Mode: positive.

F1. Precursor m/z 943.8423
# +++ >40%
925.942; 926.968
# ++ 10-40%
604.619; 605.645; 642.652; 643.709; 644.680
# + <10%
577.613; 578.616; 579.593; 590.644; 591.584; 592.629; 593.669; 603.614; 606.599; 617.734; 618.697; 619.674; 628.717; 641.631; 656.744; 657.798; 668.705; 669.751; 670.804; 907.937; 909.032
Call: Ion formula probably C59H111N2O6+. Another ion of the same compound would help confirm this. Much of the strong signal is not assigned to this ion. It comes off at 28.3 min.

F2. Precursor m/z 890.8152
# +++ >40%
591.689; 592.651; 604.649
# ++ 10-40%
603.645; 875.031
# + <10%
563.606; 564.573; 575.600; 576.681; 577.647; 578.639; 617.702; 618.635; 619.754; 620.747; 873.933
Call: Ion formula probably C56H108NO6+. It comes off at 28.4 min.

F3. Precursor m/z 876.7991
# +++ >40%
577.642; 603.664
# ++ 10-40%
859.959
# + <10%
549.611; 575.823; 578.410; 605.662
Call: Ion formula probably C55H106NO6+. This scan alone may not settle the call. It comes off at 28.2 min.

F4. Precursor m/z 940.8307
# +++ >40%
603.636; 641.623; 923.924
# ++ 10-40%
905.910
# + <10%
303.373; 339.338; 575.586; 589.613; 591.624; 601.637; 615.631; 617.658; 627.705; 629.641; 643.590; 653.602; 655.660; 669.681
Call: Ion formula probably C60H110NO6+. This scan alone may not settle the call. Much of the strong signal is not assigned to this ion. It comes off at 28.2 min.

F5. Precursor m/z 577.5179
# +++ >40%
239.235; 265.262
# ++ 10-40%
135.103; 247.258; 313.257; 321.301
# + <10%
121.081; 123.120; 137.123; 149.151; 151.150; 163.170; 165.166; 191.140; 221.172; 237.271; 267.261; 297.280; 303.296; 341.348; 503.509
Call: The ion is C37H69O4+. This scan alone may not settle the call. It comes off at 28.3 min.

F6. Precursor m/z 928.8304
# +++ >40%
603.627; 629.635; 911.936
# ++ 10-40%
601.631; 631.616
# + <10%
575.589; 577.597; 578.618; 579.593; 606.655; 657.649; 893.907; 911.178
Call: The ion is C59H110NO6+. This scan alone may not settle the call. It comes off at 28.3 min.

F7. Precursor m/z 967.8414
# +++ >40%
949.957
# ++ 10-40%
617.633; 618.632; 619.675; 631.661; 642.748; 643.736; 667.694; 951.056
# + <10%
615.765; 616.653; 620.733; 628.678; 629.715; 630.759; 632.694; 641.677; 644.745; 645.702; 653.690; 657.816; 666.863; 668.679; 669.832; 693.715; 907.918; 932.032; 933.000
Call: Ion formula probably C61H111N2O6+. Another ion of the same compound would help confirm this. Much of the strong signal is not assigned to this ion. It comes off at 28.1 min.

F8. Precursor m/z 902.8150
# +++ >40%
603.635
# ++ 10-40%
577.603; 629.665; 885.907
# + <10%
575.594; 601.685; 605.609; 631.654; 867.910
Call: Ion formula probably C57H108NO6+. This scan alone may not settle the call. It comes off at 28.3 min.

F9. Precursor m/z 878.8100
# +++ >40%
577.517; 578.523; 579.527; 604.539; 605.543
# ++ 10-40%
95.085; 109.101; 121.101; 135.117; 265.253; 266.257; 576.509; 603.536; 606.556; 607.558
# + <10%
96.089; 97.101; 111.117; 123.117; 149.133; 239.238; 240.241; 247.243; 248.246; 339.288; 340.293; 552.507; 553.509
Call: Ion formula probably C55H106NO6+. What was isolated is the M+2 isotope of that ion. It comes off at 28.4 min.

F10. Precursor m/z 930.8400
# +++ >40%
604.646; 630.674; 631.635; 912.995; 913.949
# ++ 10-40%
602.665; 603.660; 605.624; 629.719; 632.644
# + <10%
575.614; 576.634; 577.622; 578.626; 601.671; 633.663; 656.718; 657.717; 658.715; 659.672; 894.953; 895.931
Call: Ion formula probably C59H110NO6+. What was isolated is the M+2 isotope of that ion. It comes off at 28.3 min.

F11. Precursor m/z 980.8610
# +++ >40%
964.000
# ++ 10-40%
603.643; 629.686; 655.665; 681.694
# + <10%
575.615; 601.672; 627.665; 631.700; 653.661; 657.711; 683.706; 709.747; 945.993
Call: The ion is C63H114NO6+. This scan alone may not settle the call. Much of the strong signal is not assigned to this ion. It comes off at 28.4 min.

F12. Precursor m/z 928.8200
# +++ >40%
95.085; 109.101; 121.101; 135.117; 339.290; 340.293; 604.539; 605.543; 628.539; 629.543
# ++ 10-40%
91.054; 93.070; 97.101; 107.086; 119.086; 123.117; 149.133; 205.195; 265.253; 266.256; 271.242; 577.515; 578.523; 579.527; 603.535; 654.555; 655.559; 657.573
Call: Ion formula probably C59H108NO6+. What was isolated is the M+2 isotope of that ion. It comes off at 28.1 min.

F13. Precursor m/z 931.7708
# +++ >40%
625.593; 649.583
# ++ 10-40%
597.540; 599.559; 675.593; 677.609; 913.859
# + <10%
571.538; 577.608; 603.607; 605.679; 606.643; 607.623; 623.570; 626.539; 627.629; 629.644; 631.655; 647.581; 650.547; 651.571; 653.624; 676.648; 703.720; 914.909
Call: The ion is C59H104NaO6+. This scan alone may not settle the call. It comes off at 28.1 min.

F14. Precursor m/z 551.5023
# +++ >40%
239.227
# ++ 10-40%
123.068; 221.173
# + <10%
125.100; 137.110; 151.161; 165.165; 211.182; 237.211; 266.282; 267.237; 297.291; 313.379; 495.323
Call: Ion formula probably C35H67O4+. This scan alone may not settle the call. It comes off at 28.3 min.

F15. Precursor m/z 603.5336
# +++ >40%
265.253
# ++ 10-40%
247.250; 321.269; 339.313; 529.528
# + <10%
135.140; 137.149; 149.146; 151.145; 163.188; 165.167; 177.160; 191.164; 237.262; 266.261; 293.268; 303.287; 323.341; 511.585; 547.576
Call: Ion formula probably C39H71O4+. It comes off at 28.2 min.
Assigned peaks: 265.253 = C18H33O+

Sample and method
Organism: Homo sapiens
Acquired on: LTQ Orbitrap Velos
Preparation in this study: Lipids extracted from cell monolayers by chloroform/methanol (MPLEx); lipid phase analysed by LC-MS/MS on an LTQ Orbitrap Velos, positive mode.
Extract: chloroform/methanol lipid phase (MPLEx)
Method: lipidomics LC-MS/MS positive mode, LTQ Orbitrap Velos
Time: 48 h
Material: hepatocarcinoma cell line cells
Treatment: Ebola virus infection
Data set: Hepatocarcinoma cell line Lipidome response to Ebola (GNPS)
